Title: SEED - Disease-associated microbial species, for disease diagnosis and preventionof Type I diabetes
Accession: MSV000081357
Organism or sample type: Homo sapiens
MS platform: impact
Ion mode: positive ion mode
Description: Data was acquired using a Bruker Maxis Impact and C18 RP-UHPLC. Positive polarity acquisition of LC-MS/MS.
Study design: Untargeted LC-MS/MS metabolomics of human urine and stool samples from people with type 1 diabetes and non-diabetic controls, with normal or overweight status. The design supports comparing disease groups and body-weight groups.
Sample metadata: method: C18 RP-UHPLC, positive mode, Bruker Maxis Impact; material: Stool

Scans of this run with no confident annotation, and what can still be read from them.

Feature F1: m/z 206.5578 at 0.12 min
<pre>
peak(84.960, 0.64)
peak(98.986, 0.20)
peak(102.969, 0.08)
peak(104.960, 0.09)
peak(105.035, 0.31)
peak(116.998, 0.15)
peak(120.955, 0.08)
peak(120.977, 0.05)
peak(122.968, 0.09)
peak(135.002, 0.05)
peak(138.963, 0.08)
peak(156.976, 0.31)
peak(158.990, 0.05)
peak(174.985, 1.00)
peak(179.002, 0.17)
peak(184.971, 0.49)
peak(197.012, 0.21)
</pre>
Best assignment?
Likely inorganic or metal-containing ion.

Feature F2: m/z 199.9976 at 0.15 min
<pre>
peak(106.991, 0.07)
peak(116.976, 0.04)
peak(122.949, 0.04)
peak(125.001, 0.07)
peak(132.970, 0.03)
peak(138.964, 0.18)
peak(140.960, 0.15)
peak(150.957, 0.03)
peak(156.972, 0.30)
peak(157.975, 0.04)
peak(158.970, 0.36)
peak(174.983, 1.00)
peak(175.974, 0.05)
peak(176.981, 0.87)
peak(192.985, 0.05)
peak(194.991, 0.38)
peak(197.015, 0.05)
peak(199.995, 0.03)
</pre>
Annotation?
Likely inorganic or metal-containing ion.

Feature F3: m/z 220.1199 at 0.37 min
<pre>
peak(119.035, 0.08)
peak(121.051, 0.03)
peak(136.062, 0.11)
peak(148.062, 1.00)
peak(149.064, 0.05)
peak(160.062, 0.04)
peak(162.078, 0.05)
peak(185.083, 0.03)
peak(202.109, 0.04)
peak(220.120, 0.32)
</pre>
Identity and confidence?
Main product ions: 202.109 C10H12N5+, 162.078 C7H8N5+, 160.062 C7H6N5+, 148.062 C6H6N5+, 136.062 C5H6N5+, 119.035 C5H3N4+. [M+H]+ of C10H13N5O; best candidate, uncertain: Zeatin, CC(=CCNc1nc[nH]c2ncnc1-2)CO.
Candidates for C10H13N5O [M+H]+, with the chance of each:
- 0.58 Zeatin, CC(=CCNc1nc[nH]c2ncnc1-2)CO
- 0.09 3-ethyl-1-(7H-purin-6-yl)azetidin-3-ol, CCC1(O)CN(c2ncnc3nc[nH]c23)C1
- 0.33 something else

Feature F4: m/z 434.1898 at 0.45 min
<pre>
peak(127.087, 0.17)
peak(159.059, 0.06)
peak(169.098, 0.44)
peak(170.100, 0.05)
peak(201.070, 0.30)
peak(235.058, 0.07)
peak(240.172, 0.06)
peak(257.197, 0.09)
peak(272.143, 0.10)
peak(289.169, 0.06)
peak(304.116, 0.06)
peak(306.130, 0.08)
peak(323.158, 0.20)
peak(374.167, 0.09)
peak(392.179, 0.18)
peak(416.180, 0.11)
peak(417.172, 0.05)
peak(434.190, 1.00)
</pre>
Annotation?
Losses from the precursor: H2O to 416.180, C2H2O to 392.179, C2H4O2 to 374.167. C17H32N5O4S2+; most likely C17H31N5O4S2 as [M+H]+. No structure assigned. This scan alone may not settle the call.

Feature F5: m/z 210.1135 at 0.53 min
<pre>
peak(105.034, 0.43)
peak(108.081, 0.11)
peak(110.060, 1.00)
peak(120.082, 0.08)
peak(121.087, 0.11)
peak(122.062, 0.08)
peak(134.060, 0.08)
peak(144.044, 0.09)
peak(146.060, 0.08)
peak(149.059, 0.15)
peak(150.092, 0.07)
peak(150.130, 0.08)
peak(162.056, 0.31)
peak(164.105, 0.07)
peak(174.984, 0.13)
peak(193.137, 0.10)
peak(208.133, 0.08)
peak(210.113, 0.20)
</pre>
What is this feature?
C11H16NO3+; most likely C11H15NO3 as [M+H]+. No structure assigned.
Candidates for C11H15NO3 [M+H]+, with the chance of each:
- 0.06 N,N-bis(2-hydroxyethyl)benzamide, O=C(c1ccccc1)N(CCO)CCO
- 0.05 p-Lactophenetide, CCOc1ccc(NC(=O)C(C)O)cc1
- 0.89 something else

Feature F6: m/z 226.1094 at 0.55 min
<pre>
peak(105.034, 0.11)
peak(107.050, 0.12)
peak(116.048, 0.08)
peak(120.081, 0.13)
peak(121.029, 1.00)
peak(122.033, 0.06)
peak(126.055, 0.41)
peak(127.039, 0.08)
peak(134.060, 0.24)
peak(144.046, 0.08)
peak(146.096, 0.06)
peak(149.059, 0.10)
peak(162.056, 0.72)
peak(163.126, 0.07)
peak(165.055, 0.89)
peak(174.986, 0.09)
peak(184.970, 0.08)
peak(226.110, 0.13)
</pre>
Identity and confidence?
Peaks explained: 165.055 C9H9O3+, 121.029 C7H5O2+. Ion formula probably C11H16NO4+.

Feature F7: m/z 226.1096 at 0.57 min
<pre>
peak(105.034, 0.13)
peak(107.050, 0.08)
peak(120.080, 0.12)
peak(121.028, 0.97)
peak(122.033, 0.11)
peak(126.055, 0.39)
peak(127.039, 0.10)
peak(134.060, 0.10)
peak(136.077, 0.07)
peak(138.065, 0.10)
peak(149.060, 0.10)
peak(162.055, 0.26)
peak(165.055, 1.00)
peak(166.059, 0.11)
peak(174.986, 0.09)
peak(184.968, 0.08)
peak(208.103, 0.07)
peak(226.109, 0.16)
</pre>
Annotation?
Fragment formulas: 165.055 C9H9O3+, 162.055 C9H8NO2+, 126.055 C6H8NO2+, 121.028 C7H5O2+. Ion formula probably C11H16NO4+.

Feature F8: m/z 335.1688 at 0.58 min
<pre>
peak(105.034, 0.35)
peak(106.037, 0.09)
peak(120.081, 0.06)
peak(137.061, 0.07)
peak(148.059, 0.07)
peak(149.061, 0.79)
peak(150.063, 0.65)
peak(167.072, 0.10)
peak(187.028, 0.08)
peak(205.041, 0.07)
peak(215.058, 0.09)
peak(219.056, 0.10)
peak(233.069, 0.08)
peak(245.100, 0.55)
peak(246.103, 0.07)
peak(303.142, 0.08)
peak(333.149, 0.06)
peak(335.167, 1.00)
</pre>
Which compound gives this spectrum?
Losses from the precursor: CH4O to 303.142.

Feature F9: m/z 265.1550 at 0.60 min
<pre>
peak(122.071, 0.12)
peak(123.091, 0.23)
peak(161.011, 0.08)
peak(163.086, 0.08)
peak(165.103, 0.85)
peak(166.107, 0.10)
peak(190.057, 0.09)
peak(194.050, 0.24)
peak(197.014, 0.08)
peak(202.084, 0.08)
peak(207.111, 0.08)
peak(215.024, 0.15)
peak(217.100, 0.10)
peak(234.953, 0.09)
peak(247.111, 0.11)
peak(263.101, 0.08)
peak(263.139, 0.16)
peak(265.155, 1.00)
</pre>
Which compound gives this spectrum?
Tentative formulas, best first: C14H21N2O3+, score 0.23.

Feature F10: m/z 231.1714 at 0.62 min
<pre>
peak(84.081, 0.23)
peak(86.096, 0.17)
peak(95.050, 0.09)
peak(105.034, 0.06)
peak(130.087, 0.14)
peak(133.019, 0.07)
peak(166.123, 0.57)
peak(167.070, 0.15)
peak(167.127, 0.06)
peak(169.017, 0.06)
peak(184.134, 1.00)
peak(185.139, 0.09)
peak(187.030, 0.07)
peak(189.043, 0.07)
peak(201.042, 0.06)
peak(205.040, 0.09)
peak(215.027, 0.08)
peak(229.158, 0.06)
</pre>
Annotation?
Ion formula probably C11H23N2O3+.

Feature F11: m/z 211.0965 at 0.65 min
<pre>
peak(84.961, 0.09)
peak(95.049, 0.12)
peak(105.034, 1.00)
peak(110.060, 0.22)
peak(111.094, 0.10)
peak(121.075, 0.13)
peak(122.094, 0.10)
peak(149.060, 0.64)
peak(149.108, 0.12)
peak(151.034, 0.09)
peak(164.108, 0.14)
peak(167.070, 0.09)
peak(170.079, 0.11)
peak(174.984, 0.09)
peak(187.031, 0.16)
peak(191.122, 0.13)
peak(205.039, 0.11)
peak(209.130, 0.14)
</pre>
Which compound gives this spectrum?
Ion formula probably C11H15O4+.
Candidates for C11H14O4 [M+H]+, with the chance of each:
- 0.33 2-(2-Hydroxyethoxy)ethyl benzoate, O=C(OCCOCCO)c1ccccc1
- 0.03 (2-hydroxy-3-methoxypropyl) benzoate, COCC(O)COC(=O)c1ccccc1
- 0.03 2-(methoxymethoxy)ethyl benzoate, COCOCCOC(=O)c1ccccc1
- 0.61 something else

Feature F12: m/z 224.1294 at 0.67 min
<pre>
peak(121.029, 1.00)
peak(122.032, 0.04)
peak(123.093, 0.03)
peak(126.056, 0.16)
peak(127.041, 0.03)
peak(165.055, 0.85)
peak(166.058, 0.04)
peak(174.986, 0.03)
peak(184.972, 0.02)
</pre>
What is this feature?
Losses from the precursor: C3H9N to 165.055. Peaks explained: 165.055 C9H9O3+, 126.056 C6H8NO2+, 121.029 C7H5O2+. C12H18NO3+; most likely C12H18NO3 as [M]+. No structure assigned.
Candidates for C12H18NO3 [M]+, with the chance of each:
- 0.30 4-Hydroxybenzoylcholine, C[N+](C)(C)CCOC(=O)c1ccc(O)cc1
- 0.70 something else

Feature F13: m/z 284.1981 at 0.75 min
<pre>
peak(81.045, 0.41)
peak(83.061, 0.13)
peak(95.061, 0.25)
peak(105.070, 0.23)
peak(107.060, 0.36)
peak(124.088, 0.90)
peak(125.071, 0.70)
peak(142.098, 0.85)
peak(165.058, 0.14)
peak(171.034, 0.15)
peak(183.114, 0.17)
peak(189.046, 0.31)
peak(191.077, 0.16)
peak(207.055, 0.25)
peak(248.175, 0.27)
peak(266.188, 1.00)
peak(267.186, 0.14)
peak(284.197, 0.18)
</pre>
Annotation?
Losses from the precursor: H2O to 266.188, 2 H2O to 248.175. C14H26N3O3+; most likely C14H25N3O3 as [M+H]+. No structure assigned. This scan alone may not settle the call.

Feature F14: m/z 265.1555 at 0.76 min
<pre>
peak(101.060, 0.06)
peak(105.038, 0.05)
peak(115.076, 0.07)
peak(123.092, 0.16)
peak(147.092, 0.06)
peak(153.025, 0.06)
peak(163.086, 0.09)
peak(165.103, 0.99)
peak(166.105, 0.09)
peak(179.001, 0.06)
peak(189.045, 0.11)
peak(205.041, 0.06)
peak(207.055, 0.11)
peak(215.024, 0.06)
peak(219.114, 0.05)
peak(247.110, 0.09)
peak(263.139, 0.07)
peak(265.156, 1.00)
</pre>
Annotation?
Tentative formulas, best first: C14H21N2O3+, score 0.28; C12H26O4P+, score 0.21.

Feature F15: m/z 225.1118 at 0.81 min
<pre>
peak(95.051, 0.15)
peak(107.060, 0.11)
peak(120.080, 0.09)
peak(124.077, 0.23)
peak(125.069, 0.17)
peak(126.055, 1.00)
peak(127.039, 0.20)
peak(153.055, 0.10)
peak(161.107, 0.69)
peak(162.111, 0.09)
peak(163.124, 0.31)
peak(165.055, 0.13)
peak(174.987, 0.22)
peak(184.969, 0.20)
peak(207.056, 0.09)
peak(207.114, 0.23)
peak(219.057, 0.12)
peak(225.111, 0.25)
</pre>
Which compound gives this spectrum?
Small ions: 95.051 C6H7O+.

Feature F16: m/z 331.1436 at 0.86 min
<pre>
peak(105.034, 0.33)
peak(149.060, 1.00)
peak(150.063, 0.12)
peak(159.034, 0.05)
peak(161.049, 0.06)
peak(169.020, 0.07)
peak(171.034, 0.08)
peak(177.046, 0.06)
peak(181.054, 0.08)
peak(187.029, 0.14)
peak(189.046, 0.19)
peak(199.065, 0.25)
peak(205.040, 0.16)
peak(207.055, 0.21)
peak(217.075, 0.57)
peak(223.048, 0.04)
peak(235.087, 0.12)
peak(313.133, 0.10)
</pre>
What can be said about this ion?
Probably not a sample metabolite as such: calcium adduct ion, CaC14H27O6+.

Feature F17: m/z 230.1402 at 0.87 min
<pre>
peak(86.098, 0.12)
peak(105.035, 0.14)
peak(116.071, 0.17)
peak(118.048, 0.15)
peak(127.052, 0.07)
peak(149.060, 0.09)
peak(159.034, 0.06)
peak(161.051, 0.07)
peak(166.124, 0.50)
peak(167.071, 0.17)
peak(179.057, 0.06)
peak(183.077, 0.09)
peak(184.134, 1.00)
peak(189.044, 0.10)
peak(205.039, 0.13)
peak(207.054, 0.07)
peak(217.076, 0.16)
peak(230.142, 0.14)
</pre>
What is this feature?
Losses from the precursor: CH2O2 to 184.134, CH2O2 + H2O to 166.124. Fragment formulas: 184.134 C10H18NO2+, 166.124 C10H16NO+, 116.071 C5H10NO2+. Ion formula probably C11H20NO4+.

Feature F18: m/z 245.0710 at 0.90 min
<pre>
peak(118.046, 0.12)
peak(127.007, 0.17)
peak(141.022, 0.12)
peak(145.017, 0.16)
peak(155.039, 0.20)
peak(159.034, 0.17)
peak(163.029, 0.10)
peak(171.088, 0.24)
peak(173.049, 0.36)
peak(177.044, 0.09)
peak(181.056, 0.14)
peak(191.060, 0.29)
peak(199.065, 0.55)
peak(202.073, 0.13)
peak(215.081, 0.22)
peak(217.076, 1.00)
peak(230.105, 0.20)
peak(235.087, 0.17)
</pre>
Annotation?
Losses from the precursor: CO to 217.076, CH2O2 to 199.065. Tentative formulas, best first: C13H10FN2O2+, score 0.52; C8H13N4O3S+, score 0.33; C7H19O5P2+, score 0.14. If right, neutral C13H9FN2O2, [M+H]+. Assuming C13H10FN2O2+: assigned ions: 217.076 C12H10FN2O+, 199.065 C12H8FN2+, 159.034 C9H4FN2+.

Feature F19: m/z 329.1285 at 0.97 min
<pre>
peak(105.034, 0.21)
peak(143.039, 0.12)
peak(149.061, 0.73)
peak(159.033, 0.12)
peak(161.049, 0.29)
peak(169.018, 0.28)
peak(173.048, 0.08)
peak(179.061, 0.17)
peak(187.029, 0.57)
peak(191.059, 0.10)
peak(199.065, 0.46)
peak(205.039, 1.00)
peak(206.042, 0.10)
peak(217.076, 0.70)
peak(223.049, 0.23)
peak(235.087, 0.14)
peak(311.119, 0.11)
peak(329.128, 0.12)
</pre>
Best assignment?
Likely metal adduct ion.

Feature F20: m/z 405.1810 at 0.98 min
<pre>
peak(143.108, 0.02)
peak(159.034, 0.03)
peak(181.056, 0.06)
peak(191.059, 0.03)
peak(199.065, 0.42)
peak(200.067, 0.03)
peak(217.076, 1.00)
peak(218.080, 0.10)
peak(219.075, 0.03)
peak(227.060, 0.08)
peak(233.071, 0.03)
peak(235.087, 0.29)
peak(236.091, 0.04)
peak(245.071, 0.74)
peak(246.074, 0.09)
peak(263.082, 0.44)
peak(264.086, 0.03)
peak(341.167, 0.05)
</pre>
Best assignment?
Tentative formulas, best first: C16H29N4O6S+, score 0.09.

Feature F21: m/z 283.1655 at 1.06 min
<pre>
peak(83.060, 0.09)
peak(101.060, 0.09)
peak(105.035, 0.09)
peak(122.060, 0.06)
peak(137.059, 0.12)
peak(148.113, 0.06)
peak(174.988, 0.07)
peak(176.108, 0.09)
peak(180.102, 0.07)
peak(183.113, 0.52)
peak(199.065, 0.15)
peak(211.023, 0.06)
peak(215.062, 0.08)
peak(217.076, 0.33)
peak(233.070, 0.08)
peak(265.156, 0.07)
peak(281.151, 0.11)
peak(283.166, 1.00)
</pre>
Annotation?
Losses from the precursor: H2O to 265.156.

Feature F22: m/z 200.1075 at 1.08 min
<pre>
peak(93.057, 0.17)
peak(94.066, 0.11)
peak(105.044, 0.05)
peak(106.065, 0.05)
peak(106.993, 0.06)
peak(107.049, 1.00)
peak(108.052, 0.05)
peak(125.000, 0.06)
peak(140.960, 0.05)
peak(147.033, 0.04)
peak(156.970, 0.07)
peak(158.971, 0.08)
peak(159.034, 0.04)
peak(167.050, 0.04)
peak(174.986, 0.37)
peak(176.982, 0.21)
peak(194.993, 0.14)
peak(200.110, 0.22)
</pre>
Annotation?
C13H14NO+; most likely C13H13NO as [M+H]+. No structure assigned.
Candidates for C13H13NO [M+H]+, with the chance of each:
- 0.15 4-(2-pyridin-2-ylethyl)phenol, Oc1ccc(CCc2ccccn2)cc1
- 0.85 something else

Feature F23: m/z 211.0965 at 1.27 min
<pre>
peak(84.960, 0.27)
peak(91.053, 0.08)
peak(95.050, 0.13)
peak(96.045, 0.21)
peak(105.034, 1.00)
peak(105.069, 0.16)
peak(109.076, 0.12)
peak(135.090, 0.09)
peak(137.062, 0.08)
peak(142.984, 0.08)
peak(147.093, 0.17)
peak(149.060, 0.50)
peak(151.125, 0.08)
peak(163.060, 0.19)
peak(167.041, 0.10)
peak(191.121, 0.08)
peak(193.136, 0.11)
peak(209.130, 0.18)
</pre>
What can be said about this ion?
C11H15O4+; most likely C11H14O4 as [M+H]+. No structure assigned.
Candidates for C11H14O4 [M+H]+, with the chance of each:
- 0.32 2-(2-Hydroxyethoxy)ethyl benzoate, O=C(OCCOCCO)c1ccccc1
- 0.30 2-(methoxymethoxy)ethyl benzoate, COCOCCOC(=O)c1ccccc1
- 0.03 2-(1-hydroxyethoxy)ethyl benzoate, CC(O)OCCOC(=O)c1ccccc1
- 0.35 something else

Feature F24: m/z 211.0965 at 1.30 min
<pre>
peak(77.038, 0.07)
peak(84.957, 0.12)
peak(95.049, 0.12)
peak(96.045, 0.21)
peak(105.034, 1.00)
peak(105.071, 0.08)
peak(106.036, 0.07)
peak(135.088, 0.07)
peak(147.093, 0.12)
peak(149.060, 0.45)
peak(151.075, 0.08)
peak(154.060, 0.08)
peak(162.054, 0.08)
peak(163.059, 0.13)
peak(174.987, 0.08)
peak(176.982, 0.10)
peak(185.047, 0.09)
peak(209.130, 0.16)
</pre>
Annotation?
C11H15O4+; most likely C11H14O4 as [M+H]+. No structure assigned.
Candidates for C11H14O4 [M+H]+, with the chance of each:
- 0.32 2-(2-Hydroxyethoxy)ethyl benzoate, O=C(OCCOCCO)c1ccccc1
- 0.28 2-(methoxymethoxy)ethyl benzoate, COCOCCOC(=O)c1ccccc1
- 0.03 (2-hydroxy-3-methoxypropyl) benzoate, COCC(O)COC(=O)c1ccccc1
- 0.37 something else

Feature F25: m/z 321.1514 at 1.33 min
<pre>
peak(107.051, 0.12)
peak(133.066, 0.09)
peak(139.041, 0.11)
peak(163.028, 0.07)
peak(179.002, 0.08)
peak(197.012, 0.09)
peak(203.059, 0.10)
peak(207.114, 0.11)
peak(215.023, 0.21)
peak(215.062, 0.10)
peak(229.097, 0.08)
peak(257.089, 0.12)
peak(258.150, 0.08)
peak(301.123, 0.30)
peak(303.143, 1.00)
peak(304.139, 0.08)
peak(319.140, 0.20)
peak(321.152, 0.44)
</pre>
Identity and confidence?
Losses from the precursor: H2O to 303.143.
